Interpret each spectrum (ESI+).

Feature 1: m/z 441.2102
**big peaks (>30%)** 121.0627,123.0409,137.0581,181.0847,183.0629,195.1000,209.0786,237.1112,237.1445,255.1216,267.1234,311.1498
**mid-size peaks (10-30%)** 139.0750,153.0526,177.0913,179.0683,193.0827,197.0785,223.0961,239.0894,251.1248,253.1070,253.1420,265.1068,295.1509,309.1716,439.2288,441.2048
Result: Likely formula C20H34O9 ([M+Na]+, ion C20H34NaO9+). A better scan would help confirm this. Observed at 6.9 min.
Peaks: 311.1498: C16H23O6+ | 309.1716: C17H25O5+ | 267.1234: C14H19O5+ | 265.1068: C12H18NaO5+ | 255.1216: C11H20NaO5+ | 253.1420: C12H22NaO4+ | 253.1070: C11H18NaO5+ | 239.0894: C10H16NaO5+ | 237.1112: C11H18NaO4+ | 223.0961: C10H16NaO4+ | 195.1000: C9H16NaO3+ | 183.0629: C7H12NaO4+ | 181.0847: C8H14NaO3+ | 179.0683: C8H12NaO3+ | 177.0913: C11H13O2+ | 153.0526: C6H10NaO3+ | 121.0627: C6H10NaO+

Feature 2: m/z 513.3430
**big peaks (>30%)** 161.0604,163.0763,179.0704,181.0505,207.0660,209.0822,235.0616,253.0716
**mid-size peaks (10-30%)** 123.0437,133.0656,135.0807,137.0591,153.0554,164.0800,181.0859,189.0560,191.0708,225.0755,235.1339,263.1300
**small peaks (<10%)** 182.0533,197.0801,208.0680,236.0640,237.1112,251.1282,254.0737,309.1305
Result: Likely formula C28H48O8 ([M+H]+, ion C28H49O8+). Observed at 6.4 min.
Peaks: 263.1300: C15H19O4+ | 253.0716: C12H13O6+ | 251.1282: C14H19O4+ | 235.1339: C14H19O3+ | 235.0616: C12H11O5+ | 207.0660: C11H11O4+ | 191.0708: C11H11O3+ | 189.0560: C11H9O3+ | 181.0505: C9H9O4+ | 179.0704: C10H11O3+ | 163.0763: C10H11O2+ | 161.0604: C10H9O2+ | 153.0554: C8H9O3+ | 135.0807: C9H11O+ | 133.0656: C9H9O+

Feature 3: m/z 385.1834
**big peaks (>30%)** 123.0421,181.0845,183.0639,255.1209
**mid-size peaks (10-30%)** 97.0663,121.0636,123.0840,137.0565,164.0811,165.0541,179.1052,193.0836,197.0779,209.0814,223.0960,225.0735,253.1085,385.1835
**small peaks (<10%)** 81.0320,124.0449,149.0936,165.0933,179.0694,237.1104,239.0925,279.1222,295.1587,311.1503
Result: Ion formula probably C17H30NaO8+. Observed at 6.7 min.
Peaks: 385.1835: C17H30NaO8+ precursor | 311.1503: C16H23O6+ (CH7NaO2 lost) | 279.1222: C13H20NaO5+ | 255.1209: C11H20NaO5+ | 237.1104: C11H18NaO4+ | 223.0960: C10H16NaO4+ | 193.0836: C9H14NaO3+ | 183.0639: C7H12NaO4+ | 181.0845: C8H14NaO3+ | 179.1052: C9H16NaO2+ | 179.0694: C8H12NaO3+ | 165.0541: C7H10NaO3+ | 149.0936: C8H14NaO+ | 121.0636: C6H10NaO+ | 97.0663: C6H9O+ | 81.0320: C3H6NaO+

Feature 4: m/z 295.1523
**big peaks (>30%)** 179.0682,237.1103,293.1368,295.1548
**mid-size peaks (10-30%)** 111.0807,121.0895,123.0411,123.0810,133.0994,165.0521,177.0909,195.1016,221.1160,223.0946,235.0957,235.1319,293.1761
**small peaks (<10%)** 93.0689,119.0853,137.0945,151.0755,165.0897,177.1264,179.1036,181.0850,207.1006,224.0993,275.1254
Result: Ion formula probably C14H24NaO5+. A better scan would help confirm this. Observed at 7.0 min.
Ranked candidates for C14H24O5 [M+Na]+: 1,2-bis[(4S)-2,2-dimethyl-1,3-dioxolan-4-yl]but-3-en-2-ol, C=CC(O)(CC1COC(C)(C)O1)C1COC(C)(C)O1 (0.12) | none of these (0.88)
Peaks: 295.1548: C14H24NaO5+ precursor | 237.1103: C11H18NaO4+ (C3H6O lost) | 235.1319: C12H20NaO3+ (C2H4O2 lost) | 235.0957: C11H16NaO4+ (C3H8O lost) | 223.0946: C10H16NaO4+ (C4H8O lost) | 221.1160: C11H18NaO3+ (C3H6O2 lost) | 207.1006: C10H16NaO3+ (C4H8O2 lost) | 181.0850: C8H14NaO3+ | 179.0682: C8H12NaO3+ | 177.1264: C10H18NaO+ | 165.0897: C8H14NaO2+ | 151.0755: C9H11O2+ | 137.0945: C7H14NaO+ | 123.0810: C8H11O+ | 119.0853: C9H11+ | 111.0807: C7H11O+

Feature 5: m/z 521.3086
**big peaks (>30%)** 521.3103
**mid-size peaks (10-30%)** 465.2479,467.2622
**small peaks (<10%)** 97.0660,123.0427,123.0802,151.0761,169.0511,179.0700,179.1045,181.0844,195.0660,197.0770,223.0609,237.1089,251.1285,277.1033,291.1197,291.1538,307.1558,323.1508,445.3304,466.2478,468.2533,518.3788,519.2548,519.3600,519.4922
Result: Ion formula probably C27H46NaO8+. A better scan would help confirm this. Observed at 6.3 min.
Peaks: 521.3103: C27H46NaO8+ precursor | 467.2622: C23H40NaO8+ (C4H6 lost) | 465.2479: C23H38NaO8+ (C4H8 lost) | 323.1508: C17H23O6+ | 307.1558: C17H23O5+ | 251.1285: C14H19O4+ | 223.0609: C11H11O5+ | 195.0660: C10H11O4+ | 181.0844: C8H14NaO3+ | 179.1045: C9H16NaO2+ | 169.0511: C8H9O4+ | 151.0761: C9H11O2+ | 123.0802: C8H11O+ | 97.0660: C6H9O+

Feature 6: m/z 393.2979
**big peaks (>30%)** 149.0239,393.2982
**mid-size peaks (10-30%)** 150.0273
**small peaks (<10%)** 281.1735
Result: Likely formula C22H42O4 ([M+Na]+, ion C22H42NaO4+). Observed at 6.8 min.

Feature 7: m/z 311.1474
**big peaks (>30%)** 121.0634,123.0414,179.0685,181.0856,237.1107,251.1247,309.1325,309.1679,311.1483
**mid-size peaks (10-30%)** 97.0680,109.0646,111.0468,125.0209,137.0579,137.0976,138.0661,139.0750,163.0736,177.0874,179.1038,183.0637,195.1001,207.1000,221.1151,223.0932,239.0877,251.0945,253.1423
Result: Ion formula probably C14H24NaO6+. A better scan would help confirm this. Observed at 6.9 min.
Peaks: 311.1483: C14H24NaO6+ precursor | 253.1423: C12H22NaO4+ (C2H2O2 lost) | 237.1107: C11H18NaO4+ (C3H6O2 lost) | 221.1151: C11H18NaO3+ (C3H6O3 lost) | 207.1000: C10H16NaO3+ | 195.1001: C9H16NaO3+ | 183.0637: C7H12NaO4+ | 179.0685: C8H12NaO3+ | 163.0736: C8H12NaO2+ | 137.0976: C9H13O+ | 125.0209: C4H6NaO3+ | 121.0634: C6H10NaO+ | 109.0646: C7H9O+

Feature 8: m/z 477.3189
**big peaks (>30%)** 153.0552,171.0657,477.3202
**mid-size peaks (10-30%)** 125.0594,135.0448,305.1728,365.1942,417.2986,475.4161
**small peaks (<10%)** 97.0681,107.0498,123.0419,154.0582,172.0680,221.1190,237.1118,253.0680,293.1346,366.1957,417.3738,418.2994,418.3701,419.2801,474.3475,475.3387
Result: Likely formula C26H46O6 ([M+Na]+, ion C26H46NaO6+). Observed at 6.7 min.
Ranked candidates for C26H46O6 [M+Na]+: CCCCC(CC)COC(=O)C1CCC(OC(C)=O)CC1C(=O)OCC(CC)CCCC (in silico) (0.06) | CCCCC(CC)COC(=O)C1CC(OC(C)=O)CC(C(=O)OCC(CC)CCCC)C1 (in silico) (0.04) | none of these (0.90)
Peaks: 477.3202: C26H46NaO6+ precursor | 417.2986: C24H42NaO4+ (C2H4O2 lost) | 365.1942: C18H30NaO6+ | 305.1728: C16H26NaO4+ | 237.1118: C11H18NaO4+ | 221.1190: C13H17O3+ | 171.0657: C8H11O4+ | 153.0552: C8H9O3+ | 135.0448: C8H7O2+ | 125.0594: C7H9O2+ | 107.0498: C7H7O+

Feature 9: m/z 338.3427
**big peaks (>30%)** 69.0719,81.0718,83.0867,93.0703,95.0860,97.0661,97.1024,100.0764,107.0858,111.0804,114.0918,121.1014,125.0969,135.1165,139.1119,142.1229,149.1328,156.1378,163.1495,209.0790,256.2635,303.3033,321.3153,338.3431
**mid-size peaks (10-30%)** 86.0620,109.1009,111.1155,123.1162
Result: Likely formula C22H43NO ([M+H]+, ion C22H44NO+). Class: Fatty Acyls. Observed at 6.9 min.
Peaks: 338.3431: C22H44NO+ precursor | 163.1495: C12H19+ | 149.1328: C11H17+ | 142.1229: C8H16NO+ | 139.1119: C9H15O+ | 125.0969: C8H13O+ | 121.1014: C9H13+ | 114.0918: C6H12NO+ | 111.0804: C7H11O+ | 109.1009: C8H13+ | 107.0858: C8H11+ | 100.0764: C5H10NO+ | 97.1024: C7H13+ | 97.0661: C6H9O+ | 95.0860: C7H11+ | 93.0703: C7H9+ | 83.0867: C6H11+

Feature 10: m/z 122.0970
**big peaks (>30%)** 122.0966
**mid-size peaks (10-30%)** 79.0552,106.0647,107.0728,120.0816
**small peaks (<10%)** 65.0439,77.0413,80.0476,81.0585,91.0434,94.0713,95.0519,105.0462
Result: Composition C8H12N+; not identified further. A better scan would help confirm this. Observed at 6.9 min.

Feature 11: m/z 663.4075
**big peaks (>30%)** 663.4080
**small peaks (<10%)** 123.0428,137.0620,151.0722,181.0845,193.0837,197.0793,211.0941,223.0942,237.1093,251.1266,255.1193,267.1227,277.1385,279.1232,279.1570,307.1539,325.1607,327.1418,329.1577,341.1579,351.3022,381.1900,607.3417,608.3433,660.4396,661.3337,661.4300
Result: Ion formula probably C35H60NaO10+. A better scan would help confirm this. Observed at 6.8 min.
Peaks: 663.4080: C35H60NaO10+ precursor | 381.1900: C18H30NaO7+ | 341.1579: C15H26NaO7+ | 329.1577: C14H26NaO7+ | 325.1607: C24H21O+ | 307.1539: C15H24NaO5+ | 279.1570: C14H24NaO4+ | 279.1232: C15H19O5+ | 267.1227: C12H20NaO5+ | 255.1193: C20H15+ | 251.1266: C12H20NaO4+ | 197.0793: C8H14NaO4+ | 193.0837: C9H14NaO3+ | 181.0845: C8H14NaO3+

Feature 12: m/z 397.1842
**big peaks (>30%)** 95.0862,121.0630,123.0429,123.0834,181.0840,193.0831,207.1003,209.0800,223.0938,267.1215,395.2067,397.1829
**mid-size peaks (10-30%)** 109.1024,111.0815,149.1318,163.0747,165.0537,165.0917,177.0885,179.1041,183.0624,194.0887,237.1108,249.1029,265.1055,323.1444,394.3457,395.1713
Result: Likely formula C18H30O8 ([M+Na]+, ion C18H30NaO8+). A better scan would help confirm this. Observed at 7.0 min.
Peaks: 397.1829: C18H30NaO8+ precursor | 267.1215: C12H20NaO5+ | 265.1055: C12H18NaO5+ | 237.1108: C11H18NaO4+ | 207.1003: C10H16NaO3+ | 181.0840: C8H14NaO3+ | 165.0917: C10H13O2+ | 165.0537: C7H10NaO3+ | 163.0747: C8H12NaO2+ | 121.0630: C6H10NaO+ | 111.0815: C7H11O+ | 109.1024: C8H13+ | 95.0862: C7H11+

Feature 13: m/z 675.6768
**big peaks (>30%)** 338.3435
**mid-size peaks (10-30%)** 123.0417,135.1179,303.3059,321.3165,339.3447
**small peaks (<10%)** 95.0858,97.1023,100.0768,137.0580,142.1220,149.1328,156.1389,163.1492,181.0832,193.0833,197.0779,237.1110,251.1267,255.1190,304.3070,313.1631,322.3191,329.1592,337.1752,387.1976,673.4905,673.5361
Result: Ion formula probably C44H87N2O2+. This ion alone may not settle the call. Observed at 6.8 min.
Peaks: 338.3435: C22H44NO+ | 321.3165: C22H41O+ | 303.3059: C22H39+ | 163.1492: C12H19+ | 156.1389: C9H18NO+ | 149.1328: C11H17+ | 135.1179: C10H15+ | 100.0768: C5H10NO+ | 97.1023: C7H13+ | 95.0858: C7H11+

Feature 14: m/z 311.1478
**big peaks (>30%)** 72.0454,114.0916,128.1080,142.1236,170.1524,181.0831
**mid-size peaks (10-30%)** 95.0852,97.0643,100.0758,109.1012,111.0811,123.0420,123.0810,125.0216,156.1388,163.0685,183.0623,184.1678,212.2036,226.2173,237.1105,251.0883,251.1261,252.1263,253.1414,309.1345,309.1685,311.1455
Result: Ion formula probably C14H24NaO6+. A better scan would help confirm this. Observed at 6.5 min.

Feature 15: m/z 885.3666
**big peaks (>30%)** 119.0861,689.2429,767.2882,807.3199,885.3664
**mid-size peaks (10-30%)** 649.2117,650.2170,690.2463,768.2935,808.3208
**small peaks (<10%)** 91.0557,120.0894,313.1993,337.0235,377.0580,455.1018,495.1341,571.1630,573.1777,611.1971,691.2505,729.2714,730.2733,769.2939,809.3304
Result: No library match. Formula: undetermined. Neutral losses: C6H6 to 807.3199. Small ions: 119.0861 C9H11+. Observed at 6.7 min.

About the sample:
Source: Ochroconis constricta
Instrument: impact HD
Preparation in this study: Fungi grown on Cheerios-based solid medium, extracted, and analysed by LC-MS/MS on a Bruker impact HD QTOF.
Material: fungal culture extract
Medium: Cheerios-based medium
Title: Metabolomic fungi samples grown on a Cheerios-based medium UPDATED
